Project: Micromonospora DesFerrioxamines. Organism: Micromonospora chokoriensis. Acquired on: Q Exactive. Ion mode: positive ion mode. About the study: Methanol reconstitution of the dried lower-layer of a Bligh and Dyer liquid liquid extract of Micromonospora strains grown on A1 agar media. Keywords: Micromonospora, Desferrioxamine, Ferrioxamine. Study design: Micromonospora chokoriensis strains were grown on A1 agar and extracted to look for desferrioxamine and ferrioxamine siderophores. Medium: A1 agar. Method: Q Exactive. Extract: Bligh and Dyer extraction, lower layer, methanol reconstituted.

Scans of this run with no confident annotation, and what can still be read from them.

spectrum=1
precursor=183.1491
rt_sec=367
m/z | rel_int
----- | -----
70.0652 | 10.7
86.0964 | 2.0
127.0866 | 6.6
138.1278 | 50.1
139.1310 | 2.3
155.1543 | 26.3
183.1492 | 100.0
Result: Likely formula C10H18N2O ([M+H]+, ion C10H19N2O+). Likely class: Carboxylic acids and derivatives. Confidence 0.72.
Peak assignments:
183.1492: precursor
155.1543: C9H19N2+ loss of CO
138.1278: C9H16N+ loss of CH3NO
127.0866: C6H11N2O+ loss of C4H8
70.0652: C4H8N+ loss of C6H11NO

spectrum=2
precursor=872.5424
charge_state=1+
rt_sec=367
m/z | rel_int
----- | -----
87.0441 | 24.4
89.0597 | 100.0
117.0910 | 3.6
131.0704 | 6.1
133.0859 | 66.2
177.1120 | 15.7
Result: [M+NH4]+ of C38H78O20, probably OCCOCCOCCOCCOCCOCCOCCOCCOCCOCCOCCOCCOCCOCCOCCOCCOCCOCCOCCO. Likely class: Organooxygen compounds. Confidence 0.73.
Candidates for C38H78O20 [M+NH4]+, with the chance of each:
OCCOCCOCCOCCOCCOCCOCCOCCOCCOCCOCCOCCOCCOCCOCCOCCOCCOCCOCCO 0.73
none of these 0.27
Peak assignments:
177.1120: C8H17O4+ from *CCOCCOCCOCCO
133.0859: C6H13O3+ from *CCOCCOCCO
131.0704: C6H11O3+
89.0597: C4H9O2+ from *CCOCCO
87.0441: C4H7O2+

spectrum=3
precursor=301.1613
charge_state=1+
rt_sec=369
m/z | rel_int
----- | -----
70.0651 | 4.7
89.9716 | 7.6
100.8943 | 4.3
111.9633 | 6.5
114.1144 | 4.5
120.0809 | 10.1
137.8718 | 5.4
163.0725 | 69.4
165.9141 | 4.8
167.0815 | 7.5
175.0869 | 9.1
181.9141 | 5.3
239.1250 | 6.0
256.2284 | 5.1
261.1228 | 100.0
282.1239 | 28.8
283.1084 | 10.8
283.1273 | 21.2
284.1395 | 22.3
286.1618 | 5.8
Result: Ion formula probably C11H21N6O4+. A better scan would help confirm this.

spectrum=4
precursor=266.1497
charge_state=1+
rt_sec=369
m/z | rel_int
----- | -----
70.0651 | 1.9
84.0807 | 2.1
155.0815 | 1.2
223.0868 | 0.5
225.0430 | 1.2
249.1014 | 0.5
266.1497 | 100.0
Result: Ion formula probably C13H20N3O3+. Confidence 0.68.
Peak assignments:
266.1497: precursor
155.0815: C7H11N2O2+ loss of C6H9NO
84.0807: C5H10N+ loss of C8H10N2O3
70.0651: C4H8N+ loss of C9H12N2O3

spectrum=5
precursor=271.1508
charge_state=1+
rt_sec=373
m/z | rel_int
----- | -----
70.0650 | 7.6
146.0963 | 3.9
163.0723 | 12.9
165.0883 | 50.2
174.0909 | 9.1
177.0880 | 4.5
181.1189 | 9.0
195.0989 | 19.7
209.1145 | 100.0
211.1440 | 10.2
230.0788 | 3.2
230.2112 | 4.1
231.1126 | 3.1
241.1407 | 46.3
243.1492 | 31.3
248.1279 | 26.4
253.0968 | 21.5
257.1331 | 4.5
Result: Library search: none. No confident formula. Losses from the precursor: CH2O to 241.1407. Fragments with one fitting formula: 70.0650 C4H8N+.

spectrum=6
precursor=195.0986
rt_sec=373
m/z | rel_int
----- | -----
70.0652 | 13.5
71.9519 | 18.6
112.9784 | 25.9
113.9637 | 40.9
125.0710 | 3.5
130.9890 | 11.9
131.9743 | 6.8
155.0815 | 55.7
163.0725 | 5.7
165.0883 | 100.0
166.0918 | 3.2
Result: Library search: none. No confident formula. Losses from the precursor: CH2O to 165.0883. Fragments with one fitting formula: 155.0815 C7H11N2O2+, 70.0652 C4H8N+.

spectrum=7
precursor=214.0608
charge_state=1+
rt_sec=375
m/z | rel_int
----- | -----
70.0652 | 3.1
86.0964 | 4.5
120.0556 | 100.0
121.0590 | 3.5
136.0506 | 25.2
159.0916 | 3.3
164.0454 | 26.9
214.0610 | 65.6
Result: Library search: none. Ranked ion formulas (unconfirmed): C11H8N3O2+, score 0.85. Top candidate: [M+H]+ of C11H7N3O2. Fragments with one fitting formula: 120.0556 C6H6N3+.

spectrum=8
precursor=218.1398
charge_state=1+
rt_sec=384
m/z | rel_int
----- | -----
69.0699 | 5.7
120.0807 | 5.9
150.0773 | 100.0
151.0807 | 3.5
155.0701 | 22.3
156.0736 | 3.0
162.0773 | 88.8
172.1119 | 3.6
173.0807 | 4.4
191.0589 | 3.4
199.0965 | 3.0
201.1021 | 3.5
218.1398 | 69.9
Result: Ion formula probably C11H16N5+. The call may need more than this one scan. Confidence 0.84.
Candidates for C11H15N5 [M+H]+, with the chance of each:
9-methyl-N-(3-methylbut-2-enyl)purin-6-amine, CC(C)=CCNc1ncnc2c1ncn2C 0.27
CC(C)=CCNc1ncnc2c1cnn2C 0.13
N-methyl-N-(3-methylbut-2-enyl)-7H-purin-6-amine, CC(C)=CCN(C)c1ncnc2nc[nH]c12 0.03
none of these 0.57
Peak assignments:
218.1398: precursor
162.0773: C7H8N5+ loss of C4H8
150.0773: C6H8N5+ loss of C5H8
120.0807: C8H10N+ loss of C3H6N4
69.0699: C5H9+ loss of C6H7N5

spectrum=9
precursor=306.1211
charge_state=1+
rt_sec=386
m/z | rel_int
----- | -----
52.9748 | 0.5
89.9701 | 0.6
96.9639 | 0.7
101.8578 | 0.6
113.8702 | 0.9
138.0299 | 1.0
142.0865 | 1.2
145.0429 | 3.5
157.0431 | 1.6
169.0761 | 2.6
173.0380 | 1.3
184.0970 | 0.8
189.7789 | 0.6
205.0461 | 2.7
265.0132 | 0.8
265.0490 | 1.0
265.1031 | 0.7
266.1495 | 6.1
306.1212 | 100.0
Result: Ion formula C16H17N3NaO2+; adduct and structure open. Another ion of the same compound would help confirm this.

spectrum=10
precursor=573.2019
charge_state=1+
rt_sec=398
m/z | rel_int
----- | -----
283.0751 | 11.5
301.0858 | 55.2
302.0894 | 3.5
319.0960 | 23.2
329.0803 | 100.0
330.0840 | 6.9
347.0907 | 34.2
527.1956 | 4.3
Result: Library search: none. Ranked ion formulas (unconfirmed): C35H29N2O6+, score 0.56. Top candidate: [M+H]+ of C35H28N2O6. If C35H29N2O6+: fragments: 527.1956 C34H27N2O4+, 347.0907 C21H15O5+, 329.0803 C21H13O4+, 319.0960 C20H15O4+, 301.0858 C20H13O3+, 283.0751 C20H11O2+.

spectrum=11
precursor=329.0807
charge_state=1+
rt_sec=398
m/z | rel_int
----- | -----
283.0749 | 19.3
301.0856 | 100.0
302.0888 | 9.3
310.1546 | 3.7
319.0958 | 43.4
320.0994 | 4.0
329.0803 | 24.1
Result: Ion formula probably C21H13O4+. Confidence 0.63.
Peak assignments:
329.0803: precursor
301.0856: C20H13O3+ loss of CO
283.0749: C20H11O2+ loss of CH2O2

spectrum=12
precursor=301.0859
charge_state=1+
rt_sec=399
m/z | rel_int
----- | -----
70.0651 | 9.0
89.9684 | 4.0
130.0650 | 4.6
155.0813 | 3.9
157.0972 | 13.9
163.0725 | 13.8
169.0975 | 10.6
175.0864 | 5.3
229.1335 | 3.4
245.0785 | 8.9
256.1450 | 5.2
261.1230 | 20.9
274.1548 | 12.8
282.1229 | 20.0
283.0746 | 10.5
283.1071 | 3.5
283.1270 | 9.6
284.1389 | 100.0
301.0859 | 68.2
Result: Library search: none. No confident formula. Losses from the precursor: H2O to 283.0746. Fragments with one fitting formula: 169.0975 C8H13N2O2+, 157.0972 C7H13N2O2+, 70.0651 C4H8N+.

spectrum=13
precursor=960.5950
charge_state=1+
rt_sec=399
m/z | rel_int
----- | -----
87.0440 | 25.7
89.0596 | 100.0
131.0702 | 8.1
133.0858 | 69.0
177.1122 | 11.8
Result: [M+NH4]+ of C42H86O22, probably OCCOCCOCCOCCOCCOCCOCCOCCOCCOCCOCCOCCOCCOCCOCCOCCOCCOCCOCCOCCOCCO. Likely class: Organooxygen compounds. Confidence 0.77.
Candidates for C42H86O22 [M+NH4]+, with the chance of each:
OCCOCCOCCOCCOCCOCCOCCOCCOCCOCCOCCOCCOCCOCCOCCOCCOCCOCCOCCOCCOCCO 0.77
none of these 0.23
Peak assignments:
177.1122: C8H17O4+ from *CCOCCOCCOCCO
133.0858: C6H13O3+ from *CCOCCOCCO
131.0702: C6H11O3+
89.0596: C4H9O2+ from *CCOCCO
87.0440: C4H7O2+

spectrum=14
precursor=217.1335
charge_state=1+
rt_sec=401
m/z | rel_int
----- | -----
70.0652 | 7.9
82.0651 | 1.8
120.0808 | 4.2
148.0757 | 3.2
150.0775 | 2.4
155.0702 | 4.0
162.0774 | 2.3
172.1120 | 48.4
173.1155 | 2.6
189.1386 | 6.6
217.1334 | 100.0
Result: Likely formula C13H16N2O ([M+H]+, ion C13H17N2O+). Confidence 0.71.
Candidates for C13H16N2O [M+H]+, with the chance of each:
O=C1NC2CCCN2C1Cc1ccccc1 (in silico) 0.08
O=C1NC(c2ccccc2)CN2CCCC12 (in silico) 0.04
none of these 0.88
Peak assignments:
217.1334: precursor
189.1386: C12H17N2+ loss of CO
172.1120: C12H14N+ loss of CH3NO
148.0757: C9H10NO+ loss of C4H7N
120.0808: C8H10N+ loss of C5H7NO
70.0652: C4H8N+ loss of C9H9NO

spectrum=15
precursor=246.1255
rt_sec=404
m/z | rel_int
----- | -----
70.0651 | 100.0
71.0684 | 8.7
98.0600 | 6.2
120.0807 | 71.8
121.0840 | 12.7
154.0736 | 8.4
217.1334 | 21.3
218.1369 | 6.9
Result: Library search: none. No confident formula. Fragments with one fitting formula: 120.0807 C8H10N+, 98.0600 C5H8NO+, 70.0651 C4H8N+. Often a marker: 120.0807 (phenylalanine immonium), 70.0651 (proline immonium); isomers are possible.

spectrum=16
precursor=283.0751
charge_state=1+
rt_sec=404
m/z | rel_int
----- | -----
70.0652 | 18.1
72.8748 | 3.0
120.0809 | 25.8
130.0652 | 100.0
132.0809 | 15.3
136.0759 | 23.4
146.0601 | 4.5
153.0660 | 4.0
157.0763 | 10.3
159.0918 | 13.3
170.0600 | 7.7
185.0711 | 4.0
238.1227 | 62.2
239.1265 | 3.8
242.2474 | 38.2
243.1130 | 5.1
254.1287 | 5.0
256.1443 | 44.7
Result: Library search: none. No confident formula. Fragments with one fitting formula: 159.0918 C10H11N2+, 157.0763 C10H9N2+, 136.0759 C8H10NO+, 132.0809 C9H10N+, 130.0652 C9H8N+, 120.0809 C8H10N+, 70.0652 C4H8N+. Often a marker: 136.0759 (tyrosine immonium), 130.0652 (indole methylene), 120.0809 (phenylalanine immonium); isomers are possible.
